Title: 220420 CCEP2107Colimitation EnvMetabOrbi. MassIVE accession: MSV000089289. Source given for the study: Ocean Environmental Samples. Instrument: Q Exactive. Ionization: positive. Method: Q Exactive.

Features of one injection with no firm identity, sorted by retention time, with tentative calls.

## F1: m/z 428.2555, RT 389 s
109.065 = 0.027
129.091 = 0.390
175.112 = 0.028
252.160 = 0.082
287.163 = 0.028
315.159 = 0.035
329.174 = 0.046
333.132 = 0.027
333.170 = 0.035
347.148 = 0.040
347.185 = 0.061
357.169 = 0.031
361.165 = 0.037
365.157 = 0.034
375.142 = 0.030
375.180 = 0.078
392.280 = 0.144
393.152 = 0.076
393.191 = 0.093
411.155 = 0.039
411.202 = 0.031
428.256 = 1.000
Mass differences fit HCl to 392.280. Small ions: 129.091 C7H13O2+, 109.065 C7H9O+.

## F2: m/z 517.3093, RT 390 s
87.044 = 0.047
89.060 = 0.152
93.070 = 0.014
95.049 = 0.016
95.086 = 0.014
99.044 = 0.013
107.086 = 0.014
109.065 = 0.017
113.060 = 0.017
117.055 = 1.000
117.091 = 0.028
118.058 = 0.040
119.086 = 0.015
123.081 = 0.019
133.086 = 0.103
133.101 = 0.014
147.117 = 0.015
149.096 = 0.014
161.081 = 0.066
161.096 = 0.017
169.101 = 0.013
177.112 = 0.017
Small ions: 161.081 C7H13O4+, 133.086 C6H13O3+, 117.055 C5H9O3+, 89.060 C4H9O2+. Possible markers: 89.060 (polyethylene glycol unit).

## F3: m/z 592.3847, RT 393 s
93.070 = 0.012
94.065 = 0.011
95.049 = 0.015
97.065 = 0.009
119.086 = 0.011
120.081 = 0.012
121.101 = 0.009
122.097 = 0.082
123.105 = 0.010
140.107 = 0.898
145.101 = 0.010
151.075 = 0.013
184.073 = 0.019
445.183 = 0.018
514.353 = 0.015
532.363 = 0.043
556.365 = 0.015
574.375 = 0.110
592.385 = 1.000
C33H54NO8+; most likely C33H53NO8 as [M+H]+. No structure assigned. This scan alone may not settle the call.
Peak formulas, by exact mass: 122.097 C8H12N+; 140.107 C8H14NO+; 532.363 C31H50NO6+ loss of C2H4O2; 574.375 C33H52NO7+ loss of H2O; 592.385 C33H54NO8+ precursor

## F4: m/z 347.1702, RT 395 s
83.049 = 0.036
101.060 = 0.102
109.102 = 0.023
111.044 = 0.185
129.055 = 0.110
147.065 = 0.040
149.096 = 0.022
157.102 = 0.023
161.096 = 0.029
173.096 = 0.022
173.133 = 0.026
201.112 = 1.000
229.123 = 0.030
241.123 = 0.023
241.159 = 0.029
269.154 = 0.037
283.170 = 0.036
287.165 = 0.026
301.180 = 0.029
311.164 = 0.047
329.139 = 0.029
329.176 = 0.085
C16H27O8+; most likely C16H26O8 as [M+H]+. No structure assigned.
Peak formulas, by exact mass: 101.060 C5H9O2+; 111.044 C6H7O2+; 129.055 C6H9O3+; 147.065 C6H11O4+; 201.112 C10H17O4+ loss of C6H10O4

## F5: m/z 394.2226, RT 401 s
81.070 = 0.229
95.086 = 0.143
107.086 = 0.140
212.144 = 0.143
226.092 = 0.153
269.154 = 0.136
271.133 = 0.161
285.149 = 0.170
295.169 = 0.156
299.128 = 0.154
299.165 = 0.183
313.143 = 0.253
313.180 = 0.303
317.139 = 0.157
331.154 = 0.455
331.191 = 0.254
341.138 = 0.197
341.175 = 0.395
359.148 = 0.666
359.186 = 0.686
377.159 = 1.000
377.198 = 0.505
C21H32NO6+; most likely C21H28O6 as [M+NH4]+. No structure assigned.
Peak formulas, by exact mass: 81.070 C6H9+; 95.086 C7H11+; 107.086 C8H11+; 212.144 C15H18N+ loss of C6H14O6; 269.154 C18H21O2+ loss of C3H11NO4; 285.149 C18H21O3+ loss of C3H11NO3; 295.169 C20H23O2+ loss of CH9NO4; 299.128 C18H19O4+ loss of C3H13NO2; 299.165 C19H23O3+ loss of C2H9NO3; 313.143 C19H21O4+ loss of C2H11NO2; 313.180 C20H25O3+ loss of CH7NO3; 317.139 C18H21O5+ loss of C3H11NO; 331.154 C19H23O5+ loss of C2H9NO; 331.191 C20H27O4+ loss of CH5NO2; 341.175 C21H25O4+ loss of 2 H2O + NH3; 359.186 C21H27O5+ loss of H2O + NH3

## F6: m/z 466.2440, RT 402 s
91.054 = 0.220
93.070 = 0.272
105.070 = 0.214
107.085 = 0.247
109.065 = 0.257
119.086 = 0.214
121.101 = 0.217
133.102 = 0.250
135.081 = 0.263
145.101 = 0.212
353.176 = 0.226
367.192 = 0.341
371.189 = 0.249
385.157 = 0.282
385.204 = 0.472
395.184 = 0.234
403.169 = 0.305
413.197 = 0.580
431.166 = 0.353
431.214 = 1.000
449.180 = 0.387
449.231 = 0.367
C24H36NO8+; most likely C24H32O8 as [M+NH4]+. No structure assigned.
Peak formulas, by exact mass: 91.054 C7H7+; 93.070 C7H9+; 105.070 C8H9+; 107.085 C8H11+; 109.065 C7H9O+; 119.086 C9H11+; 121.101 C9H13+; 133.102 C10H13+; 135.081 C9H11O+; 145.101 C11H13+; 413.197 C24H29O6+ loss of 2 H2O + NH3

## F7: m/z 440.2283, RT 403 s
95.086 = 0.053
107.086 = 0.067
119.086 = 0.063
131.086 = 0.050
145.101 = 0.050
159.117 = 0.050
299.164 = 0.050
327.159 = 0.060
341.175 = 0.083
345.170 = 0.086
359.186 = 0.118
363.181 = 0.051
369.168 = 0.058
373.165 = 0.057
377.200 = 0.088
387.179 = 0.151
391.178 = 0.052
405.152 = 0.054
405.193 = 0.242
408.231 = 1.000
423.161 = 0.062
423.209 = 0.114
C22H34NO8+; most likely C22H30O8 as [M+NH4]+. No structure assigned. Much of the strong signal is not assigned to this ion.

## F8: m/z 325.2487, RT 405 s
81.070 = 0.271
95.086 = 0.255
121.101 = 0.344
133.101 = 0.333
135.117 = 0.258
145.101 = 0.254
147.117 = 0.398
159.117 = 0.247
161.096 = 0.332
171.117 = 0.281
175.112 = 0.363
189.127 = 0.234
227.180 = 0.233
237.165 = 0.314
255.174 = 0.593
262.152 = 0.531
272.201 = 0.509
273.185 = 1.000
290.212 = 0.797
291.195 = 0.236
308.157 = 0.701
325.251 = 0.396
Ion formula probably C18H33N2O3+. This spectrum alone may not be enough to confirm it.
Peak formulas, by exact mass: 81.070 C6H9+; 95.086 C7H11+; 121.101 C9H13+; 133.101 C10H13+ loss of C8H20N2O3; 135.117 C10H15+ loss of C8H18N2O3; 145.101 C11H13+ loss of C7H20N2O3; 147.117 C11H15+ loss of C7H18N2O3; 159.117 C12H15+ loss of C6H18N2O3; 161.096 C11H13O+ loss of C7H20N2O2; 171.117 C13H15+ loss of C5H18N2O3; 175.112 C12H15O+ loss of C6H18N2O2; 227.180 C17H23+ loss of CH10N2O3; 272.201 C18H26NO+ loss of 2 H2O + NH3; 290.212 C18H28NO2+ loss of H2O + NH3; 325.251 C18H33N2O3+ precursor
